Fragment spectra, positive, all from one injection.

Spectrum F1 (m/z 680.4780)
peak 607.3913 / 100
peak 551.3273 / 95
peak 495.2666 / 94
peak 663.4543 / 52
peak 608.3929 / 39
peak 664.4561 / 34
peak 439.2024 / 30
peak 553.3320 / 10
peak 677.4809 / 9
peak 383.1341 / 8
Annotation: [M+NH4]+ of C42H63O4P, probably Tris(2,4-di-tert-butylphenyl)phosphate, CC(C)(C)c1ccc(OP(=O)(Oc2ccc(C(C)(C)C)cc2C(C)(C)C)Oc2ccc(C(C)(C)C)cc2C(C)(C)C)c(C(C)(C)C)c1. Class: Organic phosphoric acids and derivatives. Estimated probability 0.77. RT = 11.0 min.
Peak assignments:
439.2024 C26H32O4P+
495.2666 C30H40O4P+
551.3273 C34H48O4P+
607.3913 C38H56O4P+ loss of C4H11N
663.4543 C42H64O4P+ loss of NH3
664.4561 C42H65O4P+•
Structure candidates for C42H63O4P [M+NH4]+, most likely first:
Tris(2,4-di-tert-butylphenyl)phosphate, CC(C)(C)c1ccc(OP(=O)(Oc2ccc(C(C)(C)C)cc2C(C)(C)C)Oc2ccc(C(C)(C)C)cc2C(C)(C)C)c(C(C)(C)C)c1 77%
other 23%

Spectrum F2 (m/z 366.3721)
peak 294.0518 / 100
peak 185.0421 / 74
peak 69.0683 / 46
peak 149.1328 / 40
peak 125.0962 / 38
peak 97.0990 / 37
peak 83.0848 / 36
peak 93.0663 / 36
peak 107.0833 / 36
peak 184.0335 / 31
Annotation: Best ion formula, uncertain: C24H48NO+. A better scan would help confirm this. Some main peaks are unassigned, so the spectrum may be mixed. RT = 11.0 min

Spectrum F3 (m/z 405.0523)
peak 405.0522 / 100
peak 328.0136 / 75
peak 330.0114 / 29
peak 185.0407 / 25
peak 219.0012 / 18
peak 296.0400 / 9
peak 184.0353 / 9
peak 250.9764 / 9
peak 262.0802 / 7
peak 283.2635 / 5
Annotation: Likely formula C24H18ClS2 ([M]+, ion C24H18ClS2+). Estimated probability 0.87. RT = 11.0 min.
Peak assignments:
185.0407 C12H9S+
219.0012 C12H8ClS+
296.0400 C18H13ClS+•
328.0136 C18H13ClS2+•
405.0522 precursor
Structure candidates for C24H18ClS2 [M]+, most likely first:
Clc1ccc(Sc2ccc([S+](c3ccccc3)c3ccccc3)cc2)cc1 (in silico) 18%
(4-chlorophenyl)-phenyl-(4-phenylsulfanylphenyl)sulfanium, Clc1ccc([S+](c2ccccc2)c2ccc(Sc3ccccc3)cc2)cc1 8%
other 74%

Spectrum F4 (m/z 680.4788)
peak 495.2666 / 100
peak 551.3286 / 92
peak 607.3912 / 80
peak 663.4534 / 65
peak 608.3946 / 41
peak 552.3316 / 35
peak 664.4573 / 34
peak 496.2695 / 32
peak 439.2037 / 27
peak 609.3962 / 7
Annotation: [M+NH4]+ of C42H63O4P, probably Tris(2,4-di-tert-butylphenyl)phosphate, CC(C)(C)c1ccc(OP(=O)(Oc2ccc(C(C)(C)C)cc2C(C)(C)C)Oc2ccc(C(C)(C)C)cc2C(C)(C)C)c(C(C)(C)C)c1. Class: Organic phosphoric acids and derivatives. Estimated probability 0.80. RT = 11.1 min.
Peak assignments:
439.2037 C26H32O4P+
495.2666 C30H40O4P+
551.3286 C34H48O4P+
607.3912 C38H56O4P+ loss of C4H11N
608.3946 C38H57O4P+•
663.4534 C42H64O4P+ loss of NH3
664.4573 C42H65O4P+•
Structure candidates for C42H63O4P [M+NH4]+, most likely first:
Tris(2,4-di-tert-butylphenyl)phosphate, CC(C)(C)c1ccc(OP(=O)(Oc2ccc(C(C)(C)C)cc2C(C)(C)C)Oc2ccc(C(C)(C)C)cc2C(C)(C)C)c(C(C)(C)C)c1 80%
other 20%

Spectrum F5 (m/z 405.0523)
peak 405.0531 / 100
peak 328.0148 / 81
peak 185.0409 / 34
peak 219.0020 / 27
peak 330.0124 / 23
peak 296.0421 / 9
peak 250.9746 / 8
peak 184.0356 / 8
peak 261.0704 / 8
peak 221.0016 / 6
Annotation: Likely formula C24H18ClS2 ([M]+, ion C24H18ClS2+). Estimated probability 0.88. RT = 11.1 min.
Peak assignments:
185.0409 C12H9S+
219.0020 C12H8ClS+
250.9746 C12H8ClS2+
296.0421 C18H13ClS+•
328.0148 C18H13ClS2+•
405.0531 precursor
Structure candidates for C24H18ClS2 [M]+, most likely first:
Clc1ccc(Sc2ccc([S+](c3ccccc3)c3ccccc3)cc2)cc1 (in silico) 18%
(4-chlorophenyl)-phenyl-(4-phenylsulfanylphenyl)sulfanium, Clc1ccc([S+](c2ccccc2)c2ccc(Sc3ccccc3)cc2)cc1 8%
other 74%

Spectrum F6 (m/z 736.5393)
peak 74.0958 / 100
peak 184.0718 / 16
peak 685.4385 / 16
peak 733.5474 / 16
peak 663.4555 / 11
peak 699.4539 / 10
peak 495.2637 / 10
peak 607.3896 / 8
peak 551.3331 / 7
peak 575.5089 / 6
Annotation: Low-mass fragments fit 74.0958 C4H12N+. No confident formula. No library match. RT = 11.2 min

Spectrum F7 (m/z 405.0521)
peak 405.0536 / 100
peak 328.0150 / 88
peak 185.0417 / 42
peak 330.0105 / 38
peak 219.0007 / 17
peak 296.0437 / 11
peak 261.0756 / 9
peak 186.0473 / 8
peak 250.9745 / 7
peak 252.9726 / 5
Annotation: Likely formula C24H18ClS2 ([M]+, ion C24H18ClS2+). RT = 11.2 min

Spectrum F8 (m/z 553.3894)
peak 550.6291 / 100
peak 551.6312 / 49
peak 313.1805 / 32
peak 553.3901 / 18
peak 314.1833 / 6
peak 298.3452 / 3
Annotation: Best ion formula, uncertain: C30H58NaO5S+. This ion alone may not settle the call. Some main peaks are unassigned, so the spectrum may be mixed. RT = 11.2 min

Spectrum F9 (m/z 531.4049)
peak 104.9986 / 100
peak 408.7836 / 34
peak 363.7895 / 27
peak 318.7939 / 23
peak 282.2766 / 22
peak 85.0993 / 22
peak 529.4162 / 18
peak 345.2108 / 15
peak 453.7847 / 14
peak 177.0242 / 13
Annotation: Best ion formula, uncertain: C30H59O5S+. Some main peaks are unassigned, so the spectrum may be mixed. RT = 11.3 min

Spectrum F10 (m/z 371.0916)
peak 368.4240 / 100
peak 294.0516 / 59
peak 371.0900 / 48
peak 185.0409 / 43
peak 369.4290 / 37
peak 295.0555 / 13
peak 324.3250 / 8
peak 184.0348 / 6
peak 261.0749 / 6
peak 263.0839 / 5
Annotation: Best ion formula, uncertain: C24H19S2+. RT = 11.3 min

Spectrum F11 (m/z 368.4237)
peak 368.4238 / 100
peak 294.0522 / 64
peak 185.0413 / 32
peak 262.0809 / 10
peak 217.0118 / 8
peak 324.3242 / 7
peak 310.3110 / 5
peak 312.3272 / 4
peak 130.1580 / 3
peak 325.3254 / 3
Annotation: Best ion formula, uncertain: C25H54N+. A better scan would help confirm this. RT = 11.3 min

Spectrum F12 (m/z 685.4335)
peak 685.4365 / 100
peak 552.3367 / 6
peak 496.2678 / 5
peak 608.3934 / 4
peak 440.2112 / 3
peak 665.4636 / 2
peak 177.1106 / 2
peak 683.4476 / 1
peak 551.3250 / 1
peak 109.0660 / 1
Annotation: Best ion formula, uncertain: C42H63NaO4P+. This ion alone may not settle the call. RT = 11.3 min

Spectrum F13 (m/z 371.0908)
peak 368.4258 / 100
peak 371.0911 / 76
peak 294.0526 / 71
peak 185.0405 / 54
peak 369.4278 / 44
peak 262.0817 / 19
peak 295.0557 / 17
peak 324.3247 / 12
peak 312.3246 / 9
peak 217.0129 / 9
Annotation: Best ion formula, uncertain: C24H19S2+. RT = 11.3 min

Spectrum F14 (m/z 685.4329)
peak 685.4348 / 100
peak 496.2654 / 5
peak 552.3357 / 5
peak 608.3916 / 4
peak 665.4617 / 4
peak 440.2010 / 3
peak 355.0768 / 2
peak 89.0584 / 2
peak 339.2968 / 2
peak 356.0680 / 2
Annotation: Best ion formula, uncertain: C42H63NaO4P+. This ion alone may not settle the call. RT = 11.4 min

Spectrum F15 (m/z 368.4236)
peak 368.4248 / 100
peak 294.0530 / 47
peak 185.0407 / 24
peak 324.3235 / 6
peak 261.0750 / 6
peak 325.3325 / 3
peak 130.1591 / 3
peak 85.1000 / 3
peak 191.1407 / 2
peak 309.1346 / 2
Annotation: Best ion formula, uncertain: C25H54N+. A better scan would help confirm this. RT = 11.4 min

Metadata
Sample origin: Pseudomonas aeruginosa
Mass spectrometer: impact
Medium: SCFM1 with 0.5% porcine gastric mucin
Strain: PAO1
Time: 72 h
Study: Porcine Gastric Mucin Impacts Pseudomonas aeruginosa Chemotype
